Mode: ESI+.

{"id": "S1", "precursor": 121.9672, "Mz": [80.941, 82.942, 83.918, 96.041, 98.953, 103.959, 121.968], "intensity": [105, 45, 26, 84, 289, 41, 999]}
Reads as inorganic or metal-containing ion. (p = 0.80). tR 5.8 min.

{"id": "S2", "precursor": 508.5478, "Mz": [82.066, 83.087, 91.055, 95.085, 100.076, 122.061, 186.016, 195.091, 256.266, 257.267, 284.299, 314.903, 353.229, 508.548], "intensity": [49, 151, 46, 46, 48, 46, 46, 56, 184, 84, 242, 58, 52, 999], "assignment": ["C5H8N+", "C6H11+", "", "C7H11+", "C5H10NO+", "", "", "", "C16H34NO+", "", "C18H38NO+", "", "", "C34H70NO+ (precursor)"]}
Tentative composition C34H70NO+. A better scan would help confirm this. (p = 0.70). tR 5.7 min.
Possible structures for C34H69NO [M+H]+ (probability): N-octadecylhexadecanamide, CCCCCCCCCCCCCCCCCCNC(=O)CCCCCCCCCCCCCCC, p=0.25 | N-hexadecyloctadecanamide, CCCCCCCCCCCCCCCCCC(=O)NCCCCCCCCCCCCCCCC, p=0.16 | none of these, p=0.59

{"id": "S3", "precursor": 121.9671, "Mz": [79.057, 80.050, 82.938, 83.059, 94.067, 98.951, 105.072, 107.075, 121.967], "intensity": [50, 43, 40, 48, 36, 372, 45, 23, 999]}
Reads as inorganic or metal-containing ion. (p = 0.80). tR 5.8 min.

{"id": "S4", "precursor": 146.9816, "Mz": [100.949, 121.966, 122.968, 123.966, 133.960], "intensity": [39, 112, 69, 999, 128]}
Reads as inorganic or metal-containing ion. (p = 0.80). tR 5.9 min.

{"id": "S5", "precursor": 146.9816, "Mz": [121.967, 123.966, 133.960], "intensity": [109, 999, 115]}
Reads as inorganic or metal-containing ion. (p = 0.80). tR 5.8 min.

{"id": "S6", "precursor": 537.5377, "Mz": [281.296, 282.281, 283.284, 299.306, 537.531], "intensity": [138, 999, 177, 42, 48], "assignment": ["C18H37N2+", "C18H36NO+", "", "C18H39N2O+", ""]}
Tentatively N-[2-(hexadecanoylamino)ethyl]hexadecanamide, CCCCCCCCCCCCCCCC(=O)NCCNC(=O)CCCCCCCCCCCCCCC or a related isomer (C34H68N2O2, [M+H]+). Class: Fatty Acyls. (p = 0.68). tR 5.6 min.
Possible structures for C34H68N2O2 [M+H]+ (probability): N-[2-(hexadecanoylamino)ethyl]hexadecanamide, CCCCCCCCCCCCCCCC(=O)NCCNC(=O)CCCCCCCCCCCCCCC, p=0.68 | none of these, p=0.32

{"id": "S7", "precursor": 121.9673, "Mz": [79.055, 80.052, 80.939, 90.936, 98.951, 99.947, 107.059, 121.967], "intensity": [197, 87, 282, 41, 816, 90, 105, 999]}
Reads as inorganic or metal-containing ion. (p = 0.80). tR 5.8 min.

{"id": "S8", "precursor": 565.5670, "Mz": [112.096, 181.055, 264.273, 281.295, 282.021, 282.280, 283.287, 284.280, 299.309, 309.323, 310.314, 311.314, 327.341, 460.355], "intensity": [31, 33, 36, 44, 36, 923, 225, 56, 54, 120, 999, 199, 63, 42], "assignment": ["", "", "", "C18H37N2+", "", "C18H36NO+", "", "", "C18H39N2O+", "", "C20H40NO+", "", "C20H43N2O+", ""]}
Likely N-[2-(hexadecanoylamino)ethyl]octadecanamide, CCCCCCCCCCCCCCCCCC(=O)NCCNC(=O)CCCCCCCCCCCCCCC or a close isomer (C36H72N2O2, [M+H]+). (p = 0.76). tR 5.9 min.
Possible structures for C36H72N2O2 [M+H]+ (probability): N-[2-(hexadecanoylamino)ethyl]octadecanamide, CCCCCCCCCCCCCCCCCC(=O)NCCNC(=O)CCCCCCCCCCCCCCC, p=0.76 | none of these, p=0.24

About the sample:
MS platform: maXis
Run details: run type: pooled QC
Data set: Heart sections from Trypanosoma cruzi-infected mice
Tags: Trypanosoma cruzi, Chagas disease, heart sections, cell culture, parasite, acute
